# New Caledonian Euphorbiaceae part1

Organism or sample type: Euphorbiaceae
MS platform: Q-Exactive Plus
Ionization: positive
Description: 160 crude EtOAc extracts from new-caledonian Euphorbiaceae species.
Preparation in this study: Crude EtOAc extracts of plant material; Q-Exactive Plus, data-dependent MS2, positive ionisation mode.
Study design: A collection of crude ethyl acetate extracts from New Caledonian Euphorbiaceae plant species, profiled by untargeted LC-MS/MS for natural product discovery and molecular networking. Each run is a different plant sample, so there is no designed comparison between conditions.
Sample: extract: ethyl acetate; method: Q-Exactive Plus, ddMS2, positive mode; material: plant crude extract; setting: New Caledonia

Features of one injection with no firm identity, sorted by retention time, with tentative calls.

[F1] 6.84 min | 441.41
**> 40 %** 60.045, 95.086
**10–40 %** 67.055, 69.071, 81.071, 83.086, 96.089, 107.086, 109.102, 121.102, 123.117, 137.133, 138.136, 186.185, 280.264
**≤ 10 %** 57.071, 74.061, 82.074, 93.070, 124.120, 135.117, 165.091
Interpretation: Low-mass fragments fit 137.133 C10H17+, 135.117 C10H15+, 123.117 C9H15+, 109.102 C8H13+, 107.086 C8H11+, 95.086 C7H11+, 93.070 C7H9+, 83.086 C6H11+, 81.071 C6H9+, 74.061 C3H8NO+, 69.071 C5H9+, 67.055 C5H7+, 60.045 C2H6NO+, 57.071 C4H9+.

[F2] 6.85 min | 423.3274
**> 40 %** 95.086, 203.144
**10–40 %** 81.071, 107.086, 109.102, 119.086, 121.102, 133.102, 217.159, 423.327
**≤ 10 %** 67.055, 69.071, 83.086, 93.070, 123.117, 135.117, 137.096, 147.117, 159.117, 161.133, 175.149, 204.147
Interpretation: Low-mass fragments fit 161.133 C12H17+, 159.117 C12H15+, 147.117 C11H15+, 137.096 C9H13O+, 135.117 C10H15+, 133.102 C10H13+, 123.117 C9H15+, 119.086 C9H11+, 109.102 C8H13+, 107.086 C8H11+, 95.086 C7H11+, 93.070 C7H9+, 83.086 C6H11+, 81.071 C6H9+, 69.071 C5H9+, 67.055 C5H7+.

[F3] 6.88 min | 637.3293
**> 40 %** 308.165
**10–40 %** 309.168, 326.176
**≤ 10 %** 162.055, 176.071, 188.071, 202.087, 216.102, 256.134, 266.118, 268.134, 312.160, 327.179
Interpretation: No confident match or formula.

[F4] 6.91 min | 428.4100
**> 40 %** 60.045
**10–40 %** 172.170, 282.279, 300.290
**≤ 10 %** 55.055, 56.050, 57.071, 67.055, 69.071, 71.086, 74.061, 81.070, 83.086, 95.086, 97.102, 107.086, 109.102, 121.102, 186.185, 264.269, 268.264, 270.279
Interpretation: Low-mass fragments fit 109.102 C8H13+, 95.086 C7H11+, 83.086 C6H11+, 81.070 C6H9+, 69.071 C5H9+, 60.045 C2H6NO+, 57.071 C4H9+.

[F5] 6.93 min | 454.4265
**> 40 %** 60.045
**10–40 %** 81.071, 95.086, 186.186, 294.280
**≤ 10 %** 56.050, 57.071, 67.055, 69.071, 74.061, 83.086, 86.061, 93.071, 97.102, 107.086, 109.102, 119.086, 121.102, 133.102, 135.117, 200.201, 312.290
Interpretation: Low-mass fragments fit 135.117 C10H15+, 119.086 C9H11+, 109.102 C8H13+, 107.086 C8H11+, 95.086 C7H11+, 93.071 C7H9+, 83.086 C6H11+, 81.071 C6H9+, 74.061 C3H8NO+, 69.071 C5H9+, 67.055 C5H7+, 60.045 C2H6NO+.

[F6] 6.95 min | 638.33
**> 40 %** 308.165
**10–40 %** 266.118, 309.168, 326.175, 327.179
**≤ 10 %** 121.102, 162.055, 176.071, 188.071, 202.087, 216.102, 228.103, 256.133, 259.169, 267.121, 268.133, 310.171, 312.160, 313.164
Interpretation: Unassigned.

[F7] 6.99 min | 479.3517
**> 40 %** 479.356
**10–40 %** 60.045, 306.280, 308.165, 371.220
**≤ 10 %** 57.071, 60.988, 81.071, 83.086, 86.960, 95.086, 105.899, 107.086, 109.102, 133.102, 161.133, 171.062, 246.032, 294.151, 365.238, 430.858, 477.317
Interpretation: Low-mass fragments fit 161.133 C12H17+, 133.102 C10H13+, 109.102 C8H13+, 107.086 C8H11+, 95.086 C7H11+, 83.086 C6H11+, 81.071 C6H9+, 60.045 C2H6NO+, 57.071 C4H9+.

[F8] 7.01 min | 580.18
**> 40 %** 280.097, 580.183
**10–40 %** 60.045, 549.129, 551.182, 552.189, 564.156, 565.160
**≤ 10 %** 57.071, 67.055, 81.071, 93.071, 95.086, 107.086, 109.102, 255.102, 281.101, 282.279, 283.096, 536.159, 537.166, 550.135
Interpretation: Low-mass fragments fit 109.102 C8H13+, 107.086 C8H11+, 95.086 C7H11+, 93.071 C7H9+, 81.071 C6H9+, 67.055 C5H7+, 60.045 C2H6NO+, 57.071 C4H9+.

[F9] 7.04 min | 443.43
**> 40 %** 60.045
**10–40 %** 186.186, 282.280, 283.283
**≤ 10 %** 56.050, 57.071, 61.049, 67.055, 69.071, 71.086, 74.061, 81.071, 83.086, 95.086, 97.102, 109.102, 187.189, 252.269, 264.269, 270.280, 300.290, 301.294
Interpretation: Tentative composition C27H56NO3+. The selected precursor is its M+1 isotope peak. (p = 0.72)

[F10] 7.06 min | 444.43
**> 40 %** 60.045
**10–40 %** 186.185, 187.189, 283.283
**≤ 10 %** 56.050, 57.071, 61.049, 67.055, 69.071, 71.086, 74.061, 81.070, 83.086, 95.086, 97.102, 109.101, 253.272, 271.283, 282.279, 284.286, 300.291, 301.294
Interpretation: Low-mass fragments fit 95.086 C7H11+, 83.086 C6H11+, 74.061 C3H8NO+, 69.071 C5H9+, 60.045 C2H6NO+, 57.071 C4H9+.

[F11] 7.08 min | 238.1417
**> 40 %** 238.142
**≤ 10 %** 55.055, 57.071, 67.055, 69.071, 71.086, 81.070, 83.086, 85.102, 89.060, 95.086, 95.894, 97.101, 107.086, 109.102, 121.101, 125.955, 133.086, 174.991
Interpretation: Low-mass fragments fit 133.086 C6H13O3+, 109.102 C8H13+, 97.101 C7H13+, 95.086 C7H11+, 89.060 C4H9O2+, 85.102 C6H13+, 83.086 C6H11+, 81.070 C6H9+, 71.086 C5H11+, 69.071 C5H9+, 67.055 C5H7+, 57.071 C4H9+, 55.055 C4H7+.

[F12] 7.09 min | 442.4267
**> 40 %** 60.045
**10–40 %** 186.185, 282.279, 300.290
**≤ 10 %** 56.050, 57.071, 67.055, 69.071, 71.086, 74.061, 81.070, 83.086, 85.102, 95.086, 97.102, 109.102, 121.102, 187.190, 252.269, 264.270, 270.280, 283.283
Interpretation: Low-mass fragments fit 95.086 C7H11+, 83.086 C6H11+, 74.061 C3H8NO+, 69.071 C5H9+, 60.045 C2H6NO+, 57.071 C4H9+.

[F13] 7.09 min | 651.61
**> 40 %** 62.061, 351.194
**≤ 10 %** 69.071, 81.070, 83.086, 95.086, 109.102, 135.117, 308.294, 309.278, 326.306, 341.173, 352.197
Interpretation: Low-mass fragments fit 95.086 C7H11+, 81.070 C6H9+, 62.061 C2H8NO+.

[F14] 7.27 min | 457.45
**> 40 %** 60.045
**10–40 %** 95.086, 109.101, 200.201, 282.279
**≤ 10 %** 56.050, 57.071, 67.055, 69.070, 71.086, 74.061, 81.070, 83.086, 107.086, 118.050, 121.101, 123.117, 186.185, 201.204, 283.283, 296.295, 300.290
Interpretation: Low-mass fragments fit 123.117 C9H15+, 118.050 C4H8NO3+, 109.101 C8H13+, 107.086 C8H11+, 95.086 C7H11+, 83.086 C6H11+, 81.070 C6H9+, 74.061 C3H8NO+, 71.086 C5H11+, 69.070 C5H9+, 67.055 C5H7+, 60.045 C2H6NO+, 57.071 C4H9+.

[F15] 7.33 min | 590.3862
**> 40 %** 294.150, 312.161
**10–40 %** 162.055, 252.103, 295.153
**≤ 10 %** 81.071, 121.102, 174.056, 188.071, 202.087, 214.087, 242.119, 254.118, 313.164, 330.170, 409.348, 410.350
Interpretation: Unassigned.

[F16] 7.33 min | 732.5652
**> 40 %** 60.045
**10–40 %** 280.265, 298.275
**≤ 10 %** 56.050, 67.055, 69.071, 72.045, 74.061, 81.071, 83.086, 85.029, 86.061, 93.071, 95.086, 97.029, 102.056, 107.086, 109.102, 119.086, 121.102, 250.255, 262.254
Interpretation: Low-mass fragments fit 109.102 C8H13+, 102.056 C4H8NO2+, 95.086 C7H11+, 85.029 C4H5O2+, 81.071 C6H9+, 67.055 C5H7+, 60.045 C2H6NO+.

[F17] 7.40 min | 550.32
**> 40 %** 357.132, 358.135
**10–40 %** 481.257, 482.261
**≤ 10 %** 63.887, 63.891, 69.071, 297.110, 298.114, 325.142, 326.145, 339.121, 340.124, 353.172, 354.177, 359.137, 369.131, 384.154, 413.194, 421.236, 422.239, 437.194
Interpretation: [M+Na]+ of C32H46O6; a weak lead is C=C(C)C(CC=C(C)C)CC1(CC=C(C)C)C(=O)C2=C(OC(C)C(C)C2=O)C(C(CCC)CC(=O)O)=C1O or something close to it. The selected precursor is its M+1 isotope peak. (p = 0.51)

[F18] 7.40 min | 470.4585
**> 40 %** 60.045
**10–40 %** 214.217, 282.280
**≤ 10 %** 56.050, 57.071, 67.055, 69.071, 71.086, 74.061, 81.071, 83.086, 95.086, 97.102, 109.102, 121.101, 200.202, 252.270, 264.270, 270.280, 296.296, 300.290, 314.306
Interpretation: Low-mass fragments fit 109.102 C8H13+, 95.086 C7H11+, 83.086 C6H11+, 81.071 C6H9+, 69.071 C5H9+, 60.045 C2H6NO+, 57.071 C4H9+.

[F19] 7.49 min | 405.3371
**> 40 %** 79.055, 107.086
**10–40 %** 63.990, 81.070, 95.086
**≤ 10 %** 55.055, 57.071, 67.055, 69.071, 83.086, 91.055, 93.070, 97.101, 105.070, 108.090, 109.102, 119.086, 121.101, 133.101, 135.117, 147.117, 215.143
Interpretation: Low-mass fragments fit 109.102 C8H13+, 107.086 C8H11+, 105.070 C8H9+, 95.086 C7H11+, 91.055 C7H7+, 81.070 C6H9+, 79.055 C6H7+, 69.071 C5H9+.

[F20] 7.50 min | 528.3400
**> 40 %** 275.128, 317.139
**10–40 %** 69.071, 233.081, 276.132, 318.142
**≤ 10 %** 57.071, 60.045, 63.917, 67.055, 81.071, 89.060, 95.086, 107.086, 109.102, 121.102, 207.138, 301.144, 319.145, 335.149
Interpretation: Likely formula C32H46O6 ([M+H]+, ion C32H47O6+). The selected precursor is its M+1 isotope peak. (p = 0.89)

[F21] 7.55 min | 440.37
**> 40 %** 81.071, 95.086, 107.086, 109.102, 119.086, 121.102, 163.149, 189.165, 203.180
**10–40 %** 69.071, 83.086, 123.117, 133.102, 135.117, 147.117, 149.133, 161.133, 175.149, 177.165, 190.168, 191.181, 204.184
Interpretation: Low-mass fragments fit 163.149 C12H19+, 161.133 C12H17+, 149.133 C11H17+, 147.117 C11H15+, 135.117 C10H15+, 133.102 C10H13+, 123.117 C9H15+, 119.086 C9H11+, 109.102 C8H13+, 107.086 C8H11+, 95.086 C7H11+, 83.086 C6H11+, 81.071 C6H9+, 69.071 C5H9+.

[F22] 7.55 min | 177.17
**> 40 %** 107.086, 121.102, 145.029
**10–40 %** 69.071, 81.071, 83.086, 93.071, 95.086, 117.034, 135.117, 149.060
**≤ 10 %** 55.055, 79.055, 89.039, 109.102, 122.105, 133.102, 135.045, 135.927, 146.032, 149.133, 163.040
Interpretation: No confident match or formula.
